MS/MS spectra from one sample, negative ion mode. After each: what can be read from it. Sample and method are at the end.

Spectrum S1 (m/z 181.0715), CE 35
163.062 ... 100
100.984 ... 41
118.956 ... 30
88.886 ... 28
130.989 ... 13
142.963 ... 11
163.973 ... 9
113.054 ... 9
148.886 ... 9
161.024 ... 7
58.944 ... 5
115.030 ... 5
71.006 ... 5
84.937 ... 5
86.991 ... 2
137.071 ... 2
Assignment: [M-H]- of C6H14O6; probably Mannitol, OCC(O)C(O)C(O)C(O)CO or a near isomer. Some main peaks are unassigned, so the spectrum may be mixed. The spectrum may be mixed. Retention 1431 s.

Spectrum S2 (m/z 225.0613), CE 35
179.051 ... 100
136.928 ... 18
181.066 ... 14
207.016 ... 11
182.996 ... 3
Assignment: Tentative composition C7H13O8-. Some main peaks are unassigned, so the spectrum may be mixed. Retention 1432 s.

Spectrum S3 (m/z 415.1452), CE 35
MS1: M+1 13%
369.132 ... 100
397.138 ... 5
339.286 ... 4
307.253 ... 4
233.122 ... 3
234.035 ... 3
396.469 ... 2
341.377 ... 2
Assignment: Formula candidates: C16H23N4O9-, score 0.11. Retention 1442 s.

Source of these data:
Listed for the study as a whole: Petroselinum crispum, blank sample
Mass spectrometer: LTQ-FT (Thermo Fisher Scientific)
Sample metadata: tissue: root; treatment: cultivation shelf grown; organism: Petroselinum crispum; cultivar: Paramount
Title: LC-MS analysis of parsley
Accession: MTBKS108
